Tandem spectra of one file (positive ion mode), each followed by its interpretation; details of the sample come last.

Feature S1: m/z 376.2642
{86.060, 3445} "C4H8NO+", {91.056, 845}, {98.060, 1008} "C5H8NO+", {112.077, 751} "C6H10NO+", {117.071, 5601} "C9H9+", {119.086, 7891} "C9H11+",
{120.090, 770}, {129.070, 1265} "C10H9+", {130.076, 528}, {131.086, 4753} "C10H11+", {133.102, 869} "C10H13+", {143.087, 1653} "C11H11+",
{145.103, 9019}, {146.105, 677}, {157.103, 2717} "C12H13+", {159.117, 10000} "C12H15+", {160.122, 845}, {171.116, 1489},
{185.131, 4646}, {186.136, 532}, {249.167, 1635}, {376.265, 5000} "precursor"
What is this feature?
Likely formula C26H33NO ([M+H]+, ion C26H34NO+). Confidence 0.87. RT 7.4 min.

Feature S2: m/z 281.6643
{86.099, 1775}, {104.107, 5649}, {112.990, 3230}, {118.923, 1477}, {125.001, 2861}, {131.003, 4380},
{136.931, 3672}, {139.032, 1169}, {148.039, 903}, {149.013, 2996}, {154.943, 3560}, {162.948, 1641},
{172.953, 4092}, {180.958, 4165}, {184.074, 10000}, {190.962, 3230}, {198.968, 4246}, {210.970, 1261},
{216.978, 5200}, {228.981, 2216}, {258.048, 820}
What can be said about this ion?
Reads as inorganic or metal-containing ion. This scan alone may not settle the call. Confidence 0.68. RT 7.1 min.

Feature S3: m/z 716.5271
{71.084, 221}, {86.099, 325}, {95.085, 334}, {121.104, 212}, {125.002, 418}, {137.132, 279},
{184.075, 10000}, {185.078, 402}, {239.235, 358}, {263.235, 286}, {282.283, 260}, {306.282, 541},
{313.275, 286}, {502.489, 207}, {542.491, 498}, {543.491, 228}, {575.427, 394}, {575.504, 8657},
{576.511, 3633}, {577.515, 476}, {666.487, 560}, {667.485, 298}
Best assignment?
Ion formula C39H75NO8P+; adduct and structure open. This scan alone may not settle the call. RT 8.1 min.

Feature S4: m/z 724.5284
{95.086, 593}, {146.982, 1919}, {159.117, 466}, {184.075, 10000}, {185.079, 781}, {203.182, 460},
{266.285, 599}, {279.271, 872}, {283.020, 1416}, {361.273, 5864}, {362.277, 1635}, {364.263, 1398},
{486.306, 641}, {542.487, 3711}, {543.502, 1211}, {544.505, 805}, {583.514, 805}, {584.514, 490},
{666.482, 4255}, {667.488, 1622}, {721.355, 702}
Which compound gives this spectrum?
Ion formula C41H75NO7P+; adduct and structure open. RT 7.5 min.

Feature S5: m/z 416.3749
{85.029, 900} "C4H5O2+", {131.086, 377}, {184.075, 401}, {297.280, 10000} "C19H37O2+", {298.282, 2549}, {414.359, 377},
{416.374, 787} "precursor"
Which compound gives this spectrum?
Best ion formula, uncertain: C24H50NO4+. Confidence 0.75. RT 7.1 min.
Possible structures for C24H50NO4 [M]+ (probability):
- CCCCCCCCCCCCCCCCC(=O)OCC[N+](C)(CCO)CCO (in silico) (11%)
- none of these (89%)

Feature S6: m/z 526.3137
{86.095, 580}, {88.039, 944} "C3H6NO2+", {95.087, 432} "C7H11+", {98.984, 614} "H4O4P+", {104.107, 2245} "C5H14NO+", {124.997, 326},
{155.013, 1473}, {173.022, 1216} "C3H10O6P+", {184.074, 7539} "C5H15NO4P+", {258.104, 390}, {267.269, 331}, {341.306, 10000} "C21H41O3+",
{342.311, 2900}, {343.311, 415}, {354.303, 948} "C21H40NO3+", {355.310, 538}, {421.264, 377}, {471.285, 589},
{506.359, 657}, {523.331, 1072}, {524.330, 568}, {524.374, 2032}
Which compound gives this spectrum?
Tentatively the lipid LPS 18:0 (C24H48NO9P, [M+H]+). Confidence 0.57. RT 7.3 min.

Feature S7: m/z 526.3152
{86.097, 439} "C5H12N+", {88.040, 406} "C3H6NO2+", {98.986, 485} "H4O4P+", {104.108, 2644} "C5H14NO+", {105.110, 259}, {124.998, 395},
{155.010, 1399}, {173.021, 1267}, {184.075, 10000} "C5H15NO4P+", {185.075, 386}, {267.268, 266}, {341.306, 9121} "C21H41O3+",
{342.309, 2231}, {343.317, 310}, {354.302, 1107} "C21H40NO3+", {355.304, 457}, {393.239, 290}, {421.270, 334},
{506.357, 433}, {523.325, 856}, {524.330, 694}, {524.372, 2036}
What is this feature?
Tentatively the lipid LPS 18:0 (C24H48NO9P, [M+H]+). Confidence 0.57. RT 7.2 min.

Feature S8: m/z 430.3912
{85.029, 165}, {97.100, 105}, {184.074, 155}, {311.296, 10000} "C20H39O2+", {312.299, 2334}, {313.308, 287},
{430.390, 1002} "precursor"
Annotation?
[M]+ of C25H52NO4; a weak lead is bis(2-hydroxyethyl)-methyl-(2-octadecanoyloxyethyl)azanium, CCCCCCCCCCCCCCCCCC(=O)OCC[N+](C)(CCO)CCO or something close to it. Confidence 0.62. RT 7.4 min.
Possible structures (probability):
- bis(2-hydroxyethyl)-methyl-(2-octadecanoyloxyethyl)azanium, CCCCCCCCCCCCCCCCCC(=O)OCC[N+](C)(CCO)CCO as [M]+ (62%)
- 2-(2-prop-2-enoxyethoxy)ethyl octadecanoate, C=CCOCCOCCOC(=O)CCCCCCCCCCCCCCCCC as [M+NH4]+ (4%)
- 2-[2-[2-(methylamino)ethoxy]ethoxy]ethyl octadecanoate, CCCCCCCCCCCCCCCCCC(=O)OCCOCCOCCNC as [M+H]+ (3%)
- none of these (31%)

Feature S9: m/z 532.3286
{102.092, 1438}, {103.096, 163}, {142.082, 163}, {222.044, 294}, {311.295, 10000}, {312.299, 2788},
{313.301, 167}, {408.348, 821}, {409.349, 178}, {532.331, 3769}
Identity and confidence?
Small ions: 102.092 C5H12NO+. Formula candidates: C30H46NO7+ (62% of fragment height). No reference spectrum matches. RT 7.5 min.

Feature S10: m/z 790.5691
{85.102, 130}, {86.097, 515} "C5H12N+", {124.999, 148}, {146.982, 1697} "C2H5NaO4P+", {184.074, 10000}, {185.077, 630},
{585.525, 693}, {586.528, 262}, {605.553, 574}, {606.552, 198}, {607.506, 909}, {608.509, 443},
{651.535, 153}, {666.486, 215}, {725.555, 164}, {731.498, 3630}, {732.502, 1608}, {733.507, 400},
{735.530, 154}, {788.529, 154}, {788.622, 212}, {790.570, 2800} "precursor"
Identity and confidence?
Best ion formula, uncertain: C44H82NNaO7P+. Likely class: Glycerophospholipids. Confidence 0.74. RT 8.4 min.

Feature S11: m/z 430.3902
{85.029, 1587} "C4H5O2+", {85.103, 102}, {86.032, 107}, {95.086, 108}, {144.103, 280}, {311.296, 10000} "C20H39O2+",
{312.300, 2109}, {313.303, 329}, {369.303, 374}, {370.311, 101}, {428.374, 1636}, {430.391, 1085} "precursor"
Annotation?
Best ion formula, uncertain: C25H52NO4+. Confidence 0.69. RT 7.5 min.
Possible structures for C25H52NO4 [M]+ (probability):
- bis(2-hydroxyethyl)-methyl-(2-octadecanoyloxyethyl)azanium, CCCCCCCCCCCCCCCCCC(=O)OCC[N+](C)(CCO)CCO (21%)
- none of these (79%)

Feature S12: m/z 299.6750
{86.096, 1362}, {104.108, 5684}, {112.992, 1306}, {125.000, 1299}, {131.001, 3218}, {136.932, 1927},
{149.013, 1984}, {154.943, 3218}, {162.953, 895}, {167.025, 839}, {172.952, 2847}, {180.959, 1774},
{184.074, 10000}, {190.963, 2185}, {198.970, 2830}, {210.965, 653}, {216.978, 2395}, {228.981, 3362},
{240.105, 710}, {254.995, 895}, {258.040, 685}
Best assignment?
Small ions: 86.096 C5H12N+. No confident formula. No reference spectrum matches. RT 7.1 min.

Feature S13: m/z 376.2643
{86.061, 1835} "C4H8NO+", {91.055, 134}, {98.061, 141}, {115.054, 237}, {117.071, 1676} "C9H9+", {119.086, 6831} "C9H11+",
{120.089, 456}, {129.071, 245}, {130.079, 162}, {131.087, 1644} "C10H11+", {133.102, 246}, {143.085, 254},
{145.102, 10000} "C11H13+", {146.105, 944}, {157.103, 368}, {159.118, 4814} "C12H15+", {160.121, 744}, {171.120, 298},
{185.134, 632} "C14H17+", {249.165, 238}, {289.195, 137}, {376.264, 818} "precursor"
Identity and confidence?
Best ion formula, uncertain: C26H34NO+. Confidence 0.58. RT 7.5 min.

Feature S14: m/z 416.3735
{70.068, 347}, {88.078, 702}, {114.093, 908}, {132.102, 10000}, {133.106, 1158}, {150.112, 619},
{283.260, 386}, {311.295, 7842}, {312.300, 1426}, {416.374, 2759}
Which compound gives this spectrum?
Best ion formula, uncertain: C24H50NO4+. Another ion of the same compound would help confirm this. RT 7.3 min.

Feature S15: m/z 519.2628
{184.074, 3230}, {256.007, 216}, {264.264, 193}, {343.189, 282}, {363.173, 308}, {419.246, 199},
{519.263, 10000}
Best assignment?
Formula candidates: C25H45O7P2+ (90% of fragment height). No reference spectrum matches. RT 8.1 min.

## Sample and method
Organism: Mus musculus
Acquired on: impact
Preparation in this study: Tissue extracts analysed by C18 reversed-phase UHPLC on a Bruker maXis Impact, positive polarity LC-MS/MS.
Material: uterus
Method: C18 RP-UHPLC positive maXis Impact
Treatment: Trichomonas colonization
Accession: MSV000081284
